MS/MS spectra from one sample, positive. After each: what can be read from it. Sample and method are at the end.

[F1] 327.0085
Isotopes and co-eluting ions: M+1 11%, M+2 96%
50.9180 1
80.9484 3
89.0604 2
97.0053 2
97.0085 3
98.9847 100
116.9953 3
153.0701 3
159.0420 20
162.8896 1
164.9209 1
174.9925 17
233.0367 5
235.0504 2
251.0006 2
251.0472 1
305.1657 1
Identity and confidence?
Best ion formula, uncertain: C9H19Cl3O4P+. Retention time: 184 s. Energy setting: 27.5.

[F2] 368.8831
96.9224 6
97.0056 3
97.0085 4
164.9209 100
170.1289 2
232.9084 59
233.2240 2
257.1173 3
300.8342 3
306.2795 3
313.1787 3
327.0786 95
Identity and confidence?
Likely inorganic or metal-containing ion. The spectrum may be mixed. Retention time: 182 s. Energy setting: 27.5.

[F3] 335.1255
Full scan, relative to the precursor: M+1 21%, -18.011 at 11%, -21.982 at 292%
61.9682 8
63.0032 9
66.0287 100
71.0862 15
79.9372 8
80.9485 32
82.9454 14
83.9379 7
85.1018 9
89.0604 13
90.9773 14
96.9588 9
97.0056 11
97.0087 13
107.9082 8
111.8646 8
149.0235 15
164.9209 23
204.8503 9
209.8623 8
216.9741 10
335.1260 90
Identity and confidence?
Ion formula C19H20NaO4+; adduct and structure open. Another ion of the same compound would help confirm this. Some main peaks are unassigned, so the spectrum may be mixed. Retention time: 177 s. Energy setting: 27.5.

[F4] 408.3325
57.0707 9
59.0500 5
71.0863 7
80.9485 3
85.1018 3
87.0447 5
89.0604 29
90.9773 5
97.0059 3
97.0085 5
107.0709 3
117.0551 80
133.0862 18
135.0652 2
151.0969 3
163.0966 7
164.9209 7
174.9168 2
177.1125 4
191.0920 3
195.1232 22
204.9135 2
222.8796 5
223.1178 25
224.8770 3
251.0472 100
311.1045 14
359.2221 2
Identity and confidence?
Ion C21H46NO6+, likely [M+NH4]+ of C21H42O6; structure open. Class: Carboxylic acids and derivatives. The spectrum may be mixed. Retention time: 177 s. Energy setting: 27.5.
Possible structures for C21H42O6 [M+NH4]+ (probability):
  methyl 2-[2-[2-(2-dodecoxyethoxy)ethoxy]ethoxy]acetate, CCCCCCCCCCCCOCCOCCOCCOCC(=O)OC, p=43%
  something else, p=57%

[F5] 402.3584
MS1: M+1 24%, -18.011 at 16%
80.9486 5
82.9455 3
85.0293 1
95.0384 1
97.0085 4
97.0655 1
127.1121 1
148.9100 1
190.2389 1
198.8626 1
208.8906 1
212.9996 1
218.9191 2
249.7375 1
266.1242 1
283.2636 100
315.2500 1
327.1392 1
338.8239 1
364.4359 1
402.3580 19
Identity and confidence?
Best ion formula, uncertain: C23H48NO4+. A better scan would help confirm this. Retention time: 179 s. Energy setting: 27.5.

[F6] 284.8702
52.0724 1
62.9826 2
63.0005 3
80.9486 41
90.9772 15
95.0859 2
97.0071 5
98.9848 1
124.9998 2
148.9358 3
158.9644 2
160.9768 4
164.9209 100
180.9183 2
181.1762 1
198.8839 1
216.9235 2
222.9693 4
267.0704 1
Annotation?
Likely inorganic or metal-containing ion. The spectrum may be mixed. Retention time: 174 s. Energy setting: 27.5.

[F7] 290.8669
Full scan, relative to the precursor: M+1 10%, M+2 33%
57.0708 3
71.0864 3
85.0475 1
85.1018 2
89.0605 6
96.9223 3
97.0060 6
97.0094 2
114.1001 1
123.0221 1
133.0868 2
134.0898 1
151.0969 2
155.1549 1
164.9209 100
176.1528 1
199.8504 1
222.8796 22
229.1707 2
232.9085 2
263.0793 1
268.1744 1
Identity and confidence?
Likely inorganic or metal-containing ion. Retention time: 174 s. Energy setting: 27.5.

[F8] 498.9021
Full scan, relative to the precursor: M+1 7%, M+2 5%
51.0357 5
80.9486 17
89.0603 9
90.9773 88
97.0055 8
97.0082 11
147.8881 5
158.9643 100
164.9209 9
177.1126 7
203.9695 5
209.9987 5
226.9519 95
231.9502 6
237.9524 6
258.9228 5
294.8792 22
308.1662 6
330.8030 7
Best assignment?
Likely salt cluster ion: C7H3O10F6Na6+. Retention time: 179 s. Energy setting: 27.5.

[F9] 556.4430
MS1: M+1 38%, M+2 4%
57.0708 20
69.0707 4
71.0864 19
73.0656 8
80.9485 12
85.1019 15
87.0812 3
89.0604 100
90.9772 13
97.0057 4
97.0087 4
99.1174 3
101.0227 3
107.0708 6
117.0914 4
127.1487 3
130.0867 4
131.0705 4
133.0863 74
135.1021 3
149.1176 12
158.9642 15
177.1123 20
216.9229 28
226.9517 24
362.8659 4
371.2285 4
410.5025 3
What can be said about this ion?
[M+NH4]+ of C28H58O9; probably Octaethylene glycol monododecyl ether, CCCCCCCCCCCCOCCOCCOCCOCCOCCOCCOCCOCCO or a near isomer. Class: Organooxygen compounds. Retention time: 173 s. Energy setting: 27.5.
Possible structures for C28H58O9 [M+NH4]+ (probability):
  Octaethylene glycol monododecyl ether, CCCCCCCCCCCCOCCOCCOCCOCCOCCOCCOCCOCCO, p=75%
  something else, p=25%

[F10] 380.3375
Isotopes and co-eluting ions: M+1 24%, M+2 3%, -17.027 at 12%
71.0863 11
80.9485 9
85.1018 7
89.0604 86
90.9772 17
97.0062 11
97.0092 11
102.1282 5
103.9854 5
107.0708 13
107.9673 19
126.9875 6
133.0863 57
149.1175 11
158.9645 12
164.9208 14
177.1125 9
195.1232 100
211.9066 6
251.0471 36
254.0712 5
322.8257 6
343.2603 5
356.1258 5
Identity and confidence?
Tentatively 3,6,9,12-Tetraoxatetracosan-1-ol, CCCCCCCCCCCCOCCOCCOCCOCCO or a related isomer (C20H42O5, [M+NH4]+). Class: Organooxygen compounds. Retention time: 178 s. Energy setting: 27.5.
Possible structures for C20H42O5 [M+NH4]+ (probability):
  3,6,9,12-Tetraoxatetracosan-1-ol, CCCCCCCCCCCCOCCOCCOCCOCCO, p=58%
  2-[2-[2-(2-dodecan-2-yloxyethoxy)ethoxy]ethoxy]ethanol, CCCCCCCCCCC(C)OCCOCCOCCOCCO, p=15%
  something else, p=27%

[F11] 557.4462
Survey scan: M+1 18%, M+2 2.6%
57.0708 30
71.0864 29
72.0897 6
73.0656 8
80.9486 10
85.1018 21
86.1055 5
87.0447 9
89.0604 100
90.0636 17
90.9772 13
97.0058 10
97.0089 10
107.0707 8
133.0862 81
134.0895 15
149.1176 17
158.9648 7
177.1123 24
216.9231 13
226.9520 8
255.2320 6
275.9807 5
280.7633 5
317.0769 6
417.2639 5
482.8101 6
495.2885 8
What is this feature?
[M+NH4]+ of C28H58O9; probably Octaethylene glycol monododecyl ether, CCCCCCCCCCCCOCCOCCOCCOCCOCCOCCOCCOCCO or a near isomer. Class: Organooxygen compounds. The selected precursor is its M+1 isotope peak. Retention time: 176 s. Energy setting: 27.5.

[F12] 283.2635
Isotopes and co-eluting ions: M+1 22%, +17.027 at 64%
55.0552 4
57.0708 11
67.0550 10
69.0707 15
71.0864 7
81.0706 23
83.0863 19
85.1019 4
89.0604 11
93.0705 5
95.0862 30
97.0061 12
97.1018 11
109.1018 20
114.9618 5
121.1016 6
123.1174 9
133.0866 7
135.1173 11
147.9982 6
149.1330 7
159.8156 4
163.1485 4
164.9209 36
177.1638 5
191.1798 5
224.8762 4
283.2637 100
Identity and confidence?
Ion C18H35O2+, likely [M+H]+ of C18H34O2; structure open. Retention time: 179 s. Energy setting: 27.5.

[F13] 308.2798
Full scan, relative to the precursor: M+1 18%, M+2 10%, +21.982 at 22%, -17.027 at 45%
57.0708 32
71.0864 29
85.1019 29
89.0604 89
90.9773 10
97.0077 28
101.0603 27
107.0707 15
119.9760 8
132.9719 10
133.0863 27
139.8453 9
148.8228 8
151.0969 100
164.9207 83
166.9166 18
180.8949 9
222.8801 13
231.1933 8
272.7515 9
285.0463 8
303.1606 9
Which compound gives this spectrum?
Ion C16H38NO4+, likely [M+NH4]+ of C16H34O4; structure open. Class: Organooxygen compounds. Retention time: 182 s. Energy setting: 27.5.
Possible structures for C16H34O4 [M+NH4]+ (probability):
  2-[2-(2-decoxyethoxy)ethoxy]ethanol, CCCCCCCCCCOCCOCCOCCO, p=22%
  2-[2-(2-decan-2-yloxyethoxy)ethoxy]ethanol, CCCCCCCCC(C)OCCOCCOCCO, p=16%
  2-[2-[2-(3-methylnonoxy)ethoxy]ethoxy]ethanol, CCCCCCC(C)CCOCCOCCOCCO, p=3%
  2-[2-(2-decan-3-yloxyethoxy)ethoxy]ethanol, CCCCCCCC(CC)OCCOCCOCCO, p=3%
  something else, p=56%

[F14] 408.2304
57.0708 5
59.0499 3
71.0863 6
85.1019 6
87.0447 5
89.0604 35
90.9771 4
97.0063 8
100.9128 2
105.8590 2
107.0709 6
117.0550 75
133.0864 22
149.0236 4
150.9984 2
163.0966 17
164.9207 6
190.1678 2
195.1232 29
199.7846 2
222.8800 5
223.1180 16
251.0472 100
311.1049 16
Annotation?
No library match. Formula: undetermined. Fragments with one fitting formula: 163.0966 C7H15O4+, 133.0864 C6H13O3+, 117.0550 C5H9O3+, 107.0709 C4H11O3+, 89.0604 C4H9O2+, 87.0447 C4H7O2+. Often a marker: 133.0864 (polyethylene glycol unit), 89.0604 (polyethylene glycol unit); isomers are possible. The spectrum may be mixed. Retention time: 175 s. Energy setting: 27.5.

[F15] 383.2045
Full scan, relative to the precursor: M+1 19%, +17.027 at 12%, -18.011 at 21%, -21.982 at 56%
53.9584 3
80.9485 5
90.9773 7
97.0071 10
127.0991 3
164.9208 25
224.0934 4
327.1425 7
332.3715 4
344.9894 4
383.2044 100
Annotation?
Best ion formula, uncertain: C18H32NaO7+. A better scan would help confirm this. Retention time: 180 s. Energy setting: 27.5.

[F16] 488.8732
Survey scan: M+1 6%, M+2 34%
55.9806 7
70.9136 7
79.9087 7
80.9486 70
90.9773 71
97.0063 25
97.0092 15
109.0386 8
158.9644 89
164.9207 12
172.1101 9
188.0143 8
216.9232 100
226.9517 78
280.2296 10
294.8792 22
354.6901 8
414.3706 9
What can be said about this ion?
Likely inorganic or metal-containing ion. Retention time: 182 s. Energy setting: 27.5.

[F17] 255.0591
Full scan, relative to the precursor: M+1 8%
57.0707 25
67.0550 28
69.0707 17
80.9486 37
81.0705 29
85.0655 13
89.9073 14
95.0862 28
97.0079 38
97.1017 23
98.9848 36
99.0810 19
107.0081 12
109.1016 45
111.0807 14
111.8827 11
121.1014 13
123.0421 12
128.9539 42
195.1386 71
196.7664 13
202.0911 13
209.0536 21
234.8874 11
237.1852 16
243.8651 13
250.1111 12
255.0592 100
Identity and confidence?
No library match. Formula: undetermined. Neutral losses: CH2O2 to 209.0536. Retention time: 180 s. Energy setting: 27.5.

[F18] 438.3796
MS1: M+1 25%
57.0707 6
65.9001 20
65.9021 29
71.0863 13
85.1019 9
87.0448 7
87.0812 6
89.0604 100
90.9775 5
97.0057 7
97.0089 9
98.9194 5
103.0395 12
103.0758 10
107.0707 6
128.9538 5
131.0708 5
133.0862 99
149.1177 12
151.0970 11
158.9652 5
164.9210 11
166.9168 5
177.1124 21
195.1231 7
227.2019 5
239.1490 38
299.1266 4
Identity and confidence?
Ion C23H52NO6+, likely [M+NH4]+ of C23H48O6; structure open. Class: Organooxygen compounds. Retention time: 176 s. Energy setting: 27.5.
Possible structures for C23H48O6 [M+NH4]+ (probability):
  2-[2-[2-[2-(2-tridecoxyethoxy)ethoxy]ethoxy]ethoxy]ethanol, CCCCCCCCCCCCCOCCOCCOCCOCCOCCO, p=30%
  CCCCCCCCCCCC(C)OCCOCCOCCOCCOCCO (in silico), p=7%
  something else, p=63%

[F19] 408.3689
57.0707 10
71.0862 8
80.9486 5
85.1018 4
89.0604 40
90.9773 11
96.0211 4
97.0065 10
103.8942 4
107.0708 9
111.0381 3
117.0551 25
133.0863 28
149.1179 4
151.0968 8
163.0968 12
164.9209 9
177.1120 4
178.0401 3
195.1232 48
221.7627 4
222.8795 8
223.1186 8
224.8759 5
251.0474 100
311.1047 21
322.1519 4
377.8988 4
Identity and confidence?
Best ion formula, uncertain: C22H50NO5+. The spectrum may be mixed. Retention time: 181 s. Energy setting: 27.5.
Possible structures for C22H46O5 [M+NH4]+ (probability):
  2-[2-[2-(2-tetradecoxyethoxy)ethoxy]ethoxy]ethanol, CCCCCCCCCCCCCCOCCOCCOCCOCCO, p=39%
  CCCCCCCCCCCCC(C)OCCOCCOCCOCCO (in silico), p=3%
  something else, p=58%

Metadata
Organism: Homo sapiens
Acquired on: Thermo Q Exactive Orbitrap
Strain: TERT-hWA
Time: day 0
Extract: ACN phase
Method: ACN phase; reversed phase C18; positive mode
Treatment: adipogenic differentiation cocktail
Material: Adipocyte spheroids
Study: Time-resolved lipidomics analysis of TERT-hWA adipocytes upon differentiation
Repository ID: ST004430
